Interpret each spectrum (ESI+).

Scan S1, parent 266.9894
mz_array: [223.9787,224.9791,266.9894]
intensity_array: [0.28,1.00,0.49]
Likely inorganic or metal-containing ion. Observed at 4163 s.

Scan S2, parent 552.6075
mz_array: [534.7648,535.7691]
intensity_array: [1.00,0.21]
Likely inorganic or metal-containing ion. Observed at 4151 s.

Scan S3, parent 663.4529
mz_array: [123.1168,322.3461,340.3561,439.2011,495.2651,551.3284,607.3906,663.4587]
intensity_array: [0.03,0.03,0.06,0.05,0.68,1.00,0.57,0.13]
Likely Tris(2,4-di-tert-butylphenyl)phosphate, CC(C)(C)c1ccc(OP(=O)(Oc2ccc(C(C)(C)C)cc2C(C)(C)C)Oc2ccc(C(C)(C)C)cc2C(C)(C)C)c(C(C)(C)C)c1 (C42H63O4P, [M+H]+). Class: Organic phosphoric acids and derivatives. Observed at 4119 s.
Peaks: 663.4587: C42H64O4P+ precursor | 607.3906: C38H56O4P+ | 551.3284: C34H48O4P+ | 495.2651: C30H40O4P+
Ranked candidates for C42H63O4P [M+H]+: 78% Tris(2,4-di-tert-butylphenyl)phosphate, CC(C)(C)c1ccc(OP(=O)(Oc2ccc(C(C)(C)C)cc2C(C)(C)C)Oc2ccc(C(C)(C)C)cc2C(C)(C)C)c(C(C)(C)C)c1 | 4% tris(3,5-ditert-butylphenyl) phosphate, CC(C)(C)c1cc(OP(=O)(Oc2cc(C(C)(C)C)cc(C(C)(C)C)c2)Oc2cc(C(C)(C)C)cc(C(C)(C)C)c2)cc(C(C)(C)C)c1 | 18% not listed

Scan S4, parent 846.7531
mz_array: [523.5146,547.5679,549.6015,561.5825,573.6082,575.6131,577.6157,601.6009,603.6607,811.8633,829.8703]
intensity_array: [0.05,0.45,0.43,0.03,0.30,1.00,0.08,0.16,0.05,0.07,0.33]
Tentative composition C53H100NO6+. Observed at 4199 s.
Peaks: 575.6131: C40H79O+

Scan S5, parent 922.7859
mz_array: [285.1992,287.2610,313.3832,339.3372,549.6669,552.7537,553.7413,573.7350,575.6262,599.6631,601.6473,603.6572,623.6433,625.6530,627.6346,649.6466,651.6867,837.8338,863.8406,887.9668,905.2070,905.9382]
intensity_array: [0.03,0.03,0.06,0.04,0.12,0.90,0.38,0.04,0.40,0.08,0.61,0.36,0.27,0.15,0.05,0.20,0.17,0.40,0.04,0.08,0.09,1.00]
Tentative composition C59H104NO6+. Observed at 4200 s.

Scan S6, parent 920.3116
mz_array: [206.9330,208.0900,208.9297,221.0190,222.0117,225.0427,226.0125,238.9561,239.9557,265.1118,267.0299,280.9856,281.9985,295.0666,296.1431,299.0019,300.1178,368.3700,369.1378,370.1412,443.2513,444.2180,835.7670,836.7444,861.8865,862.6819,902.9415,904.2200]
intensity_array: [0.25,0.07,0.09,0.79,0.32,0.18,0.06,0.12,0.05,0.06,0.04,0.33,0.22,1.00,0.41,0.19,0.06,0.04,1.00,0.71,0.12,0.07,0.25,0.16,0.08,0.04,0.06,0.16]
Likely siloxane background ion. A better scan would help confirm this. Observed at 4049 s.

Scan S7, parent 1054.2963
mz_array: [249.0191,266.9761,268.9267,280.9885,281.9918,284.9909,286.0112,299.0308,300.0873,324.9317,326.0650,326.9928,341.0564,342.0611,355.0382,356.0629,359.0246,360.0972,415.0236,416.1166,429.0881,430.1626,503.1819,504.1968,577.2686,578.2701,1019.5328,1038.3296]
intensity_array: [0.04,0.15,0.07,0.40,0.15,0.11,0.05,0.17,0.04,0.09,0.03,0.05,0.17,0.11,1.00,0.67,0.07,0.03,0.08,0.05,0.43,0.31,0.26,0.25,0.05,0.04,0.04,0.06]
Likely siloxane background ion. A better scan would help confirm this. Observed at 4099 s.

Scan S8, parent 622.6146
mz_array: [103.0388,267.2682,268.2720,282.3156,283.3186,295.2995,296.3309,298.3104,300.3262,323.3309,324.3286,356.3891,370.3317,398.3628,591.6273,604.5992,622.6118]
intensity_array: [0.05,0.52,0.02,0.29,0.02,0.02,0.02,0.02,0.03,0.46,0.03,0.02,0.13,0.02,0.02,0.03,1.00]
Tentative composition C40H80NO3+. A better scan would help confirm this. Observed at 4144 s.
Peaks: 622.6118: C40H80NO3+ precursor | 370.3317: C22H44NO3+ | 356.3891: C23H50NO+ | 323.3309: C22H43O+ | 300.3262: C19H42NO+ | 295.2995: C20H39O+ | 282.3156: C19H40N+ | 267.2682: C18H35O+ | 103.0388: C4H7O3+

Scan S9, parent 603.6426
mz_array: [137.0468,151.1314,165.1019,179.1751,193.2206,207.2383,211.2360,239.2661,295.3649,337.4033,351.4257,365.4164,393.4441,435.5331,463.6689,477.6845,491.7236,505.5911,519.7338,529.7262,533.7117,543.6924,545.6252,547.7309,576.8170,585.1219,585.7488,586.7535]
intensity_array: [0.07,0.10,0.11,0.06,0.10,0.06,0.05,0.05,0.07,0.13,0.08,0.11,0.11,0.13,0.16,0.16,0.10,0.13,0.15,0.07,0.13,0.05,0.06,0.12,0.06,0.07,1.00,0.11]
Tentative composition C42H83O+. A better scan would help confirm this. Some main peaks are unassigned, so the spectrum may be mixed. Observed at 4184 s.

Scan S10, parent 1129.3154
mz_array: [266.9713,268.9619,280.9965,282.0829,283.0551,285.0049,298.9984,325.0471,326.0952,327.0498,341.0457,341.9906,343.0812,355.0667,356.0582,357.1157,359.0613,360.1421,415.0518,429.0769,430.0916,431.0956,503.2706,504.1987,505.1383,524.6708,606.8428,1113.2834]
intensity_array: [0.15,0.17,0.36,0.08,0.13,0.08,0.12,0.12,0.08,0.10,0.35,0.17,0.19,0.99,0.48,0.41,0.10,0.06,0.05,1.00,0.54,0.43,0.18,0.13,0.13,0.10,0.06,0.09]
Likely siloxane background ion. A better scan would help confirm this. Observed at 4139 s.

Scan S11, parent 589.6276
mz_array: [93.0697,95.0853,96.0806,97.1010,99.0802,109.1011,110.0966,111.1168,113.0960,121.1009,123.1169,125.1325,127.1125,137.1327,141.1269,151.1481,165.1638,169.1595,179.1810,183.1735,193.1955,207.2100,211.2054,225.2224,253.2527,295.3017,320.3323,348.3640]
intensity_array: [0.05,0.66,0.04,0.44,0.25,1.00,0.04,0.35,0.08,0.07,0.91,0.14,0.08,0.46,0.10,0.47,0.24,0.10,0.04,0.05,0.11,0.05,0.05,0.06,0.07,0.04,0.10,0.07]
Tentative composition C41H81O+. Observed at 4155 s.
Peaks: 253.2527: C17H33O+ | 211.2054: C14H27O+ | 207.2100: C15H27+ | 193.1955: C14H25+ | 183.1735: C12H23O+ | 169.1595: C11H21O+ | 165.1638: C12H21+ | 151.1481: C11H19+ | 141.1269: C9H17O+ | 137.1327: C10H17+ | 127.1125: C8H15O+ | 125.1325: C9H17+ | 123.1169: C9H15+ | 121.1009: C9H13+ | 113.0960: C7H13O+ | 111.1168: C8H15+ | 109.1011: C8H13+ | 99.0802: C6H11O+ | 97.1010: C7H13+ | 95.0853: C7H11+ | 93.0697: C7H9+

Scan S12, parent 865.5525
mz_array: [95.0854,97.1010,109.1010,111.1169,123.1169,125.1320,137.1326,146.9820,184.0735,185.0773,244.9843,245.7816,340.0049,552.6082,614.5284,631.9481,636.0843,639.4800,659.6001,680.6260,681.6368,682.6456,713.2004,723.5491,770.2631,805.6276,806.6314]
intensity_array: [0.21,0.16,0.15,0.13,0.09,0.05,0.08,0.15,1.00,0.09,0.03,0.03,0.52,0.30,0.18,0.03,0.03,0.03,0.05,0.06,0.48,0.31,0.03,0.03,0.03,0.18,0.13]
Low-mass fragments fit 137.1326 C10H17+, 123.1169 C9H15+, 111.1169 C8H15+, 109.1010 C8H13+, 97.1010 C7H13+, 95.0854 C7H11+. Observed at 4188 s.

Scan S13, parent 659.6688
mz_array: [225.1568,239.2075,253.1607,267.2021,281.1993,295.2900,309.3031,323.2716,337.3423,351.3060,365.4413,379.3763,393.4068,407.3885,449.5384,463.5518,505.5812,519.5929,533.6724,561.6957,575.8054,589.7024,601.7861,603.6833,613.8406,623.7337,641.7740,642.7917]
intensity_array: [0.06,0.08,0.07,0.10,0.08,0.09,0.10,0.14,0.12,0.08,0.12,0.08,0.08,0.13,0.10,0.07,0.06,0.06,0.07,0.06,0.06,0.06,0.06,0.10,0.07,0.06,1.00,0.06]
Tentative composition C45H87O2+. This ion alone may not settle the call. Some main peaks are unassigned, so the spectrum may be mixed. Observed at 4081 s.

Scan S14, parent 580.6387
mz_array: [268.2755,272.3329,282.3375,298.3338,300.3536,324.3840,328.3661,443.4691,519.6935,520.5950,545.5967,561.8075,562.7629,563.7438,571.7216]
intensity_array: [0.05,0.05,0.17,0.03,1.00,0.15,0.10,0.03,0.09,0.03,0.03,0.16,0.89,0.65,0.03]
The ion is C39H82NO+. A better scan would help confirm this. Observed at 4157 s.

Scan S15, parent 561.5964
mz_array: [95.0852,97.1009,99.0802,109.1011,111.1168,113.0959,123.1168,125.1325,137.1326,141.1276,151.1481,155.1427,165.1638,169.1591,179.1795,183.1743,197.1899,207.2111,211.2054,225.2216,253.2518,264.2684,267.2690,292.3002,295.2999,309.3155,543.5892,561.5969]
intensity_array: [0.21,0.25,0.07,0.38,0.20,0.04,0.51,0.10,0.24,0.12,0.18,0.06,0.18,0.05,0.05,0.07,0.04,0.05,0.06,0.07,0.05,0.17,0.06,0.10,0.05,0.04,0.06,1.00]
Tentative composition C39H77O+. Observed at 4111 s.
Peaks: 561.5969: C39H77O+ precursor | 309.3155: C21H41O+ | 295.2999: C20H39O+ | 267.2690: C18H35O+ | 253.2518: C17H33O+ | 225.2216: C15H29O+ | 211.2054: C14H27O+ | 207.2111: C15H27+ | 197.1899: C13H25O+ | 183.1743: C12H23O+ | 179.1795: C13H23+ | 169.1591: C11H21O+ | 165.1638: C12H21+ | 155.1427: C10H19O+ | 151.1481: C11H19+ | 141.1276: C9H17O+ | 137.1326: C10H17+ | 125.1325: C9H17+ | 123.1168: C9H15+ | 113.0959: C7H13O+ | 111.1168: C8H15+ | 109.1011: C8H13+ | 99.0802: C6H11O+ | 97.1009: C7H13+ | 95.0852: C7H11+
Ranked candidates for C39H76O [M+H]+: 35% nonatriacont-30-en-2-one, CCCCCCCCC=CCCCCCCCCCCCCCCCCCCCCCCCCCCCC(C)=O | 65% not listed

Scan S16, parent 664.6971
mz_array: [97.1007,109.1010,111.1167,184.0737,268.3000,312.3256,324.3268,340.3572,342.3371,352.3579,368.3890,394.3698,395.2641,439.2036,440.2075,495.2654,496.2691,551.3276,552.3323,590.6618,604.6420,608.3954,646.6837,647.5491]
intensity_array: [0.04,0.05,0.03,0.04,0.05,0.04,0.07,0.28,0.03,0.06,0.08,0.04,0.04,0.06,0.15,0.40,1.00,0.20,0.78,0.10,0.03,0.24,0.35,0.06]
C44H90NO2+; most likely C44H89NO2 as [M+H]+. No structure assigned. Some main peaks are unassigned, so the spectrum may be mixed. Observed at 4108 s.

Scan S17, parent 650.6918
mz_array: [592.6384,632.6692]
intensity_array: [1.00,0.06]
Likely inorganic or metal-containing ion. A better scan would help confirm this. Observed at 4105 s.

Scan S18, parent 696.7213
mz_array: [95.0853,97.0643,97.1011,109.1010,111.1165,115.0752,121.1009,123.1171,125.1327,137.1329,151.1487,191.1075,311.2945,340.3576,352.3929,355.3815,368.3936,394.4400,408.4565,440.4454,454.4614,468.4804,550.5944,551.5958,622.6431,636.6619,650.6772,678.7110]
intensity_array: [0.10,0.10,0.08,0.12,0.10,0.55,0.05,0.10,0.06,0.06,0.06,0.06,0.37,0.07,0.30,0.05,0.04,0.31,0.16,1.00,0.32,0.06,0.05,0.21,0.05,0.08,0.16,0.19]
Tentative formulas, best first: C45H94NO3+ (score 0.83, explains 84%). Top candidate: [M+H]+ of C45H93NO3. Under C45H94NO3+: main product ions: 678.7110 C45H92NO2+, 550.5944 C37H76NO+, 454.4614 C29H60NO2+, 440.4454 C28H58NO2+, 408.4565 C28H58N+, 394.4400 C27H56N+, 352.3929 C24H50N+, 340.3576 C22H46NO+, 311.2945 C20H39O2+, 151.1487 C11H19+, 137.1329 C10H17+, 125.1327 C9H17+, 123.1171 C9H15+, 121.1009 C9H13+, 115.0752 C6H11O2+, 111.1165 C8H15+, 109.1010 C8H13+, 97.1011 C7H13+, 97.0643 C6H9O+, 95.0853 C7H11+. Neutral losses: H2O to 678.7110. Observed at 4096 s.

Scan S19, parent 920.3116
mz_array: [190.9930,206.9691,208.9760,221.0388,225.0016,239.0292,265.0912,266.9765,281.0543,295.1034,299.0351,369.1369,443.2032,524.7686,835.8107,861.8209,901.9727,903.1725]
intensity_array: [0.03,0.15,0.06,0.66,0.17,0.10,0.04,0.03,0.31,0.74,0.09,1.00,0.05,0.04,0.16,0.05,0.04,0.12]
Likely siloxane background ion. A better scan would help confirm this. Observed at 4050 s.

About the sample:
Organism: Homo sapiens
MS platform: LTQ Orbitrap Velos
Run details: treatment: icMERS-CoV infection; method: lipidomics LC-MS/MS, positive mode, HSS T3, LTQ Orbitrap Velos; material: primary lung fibroblasts; time: 0 h
Title: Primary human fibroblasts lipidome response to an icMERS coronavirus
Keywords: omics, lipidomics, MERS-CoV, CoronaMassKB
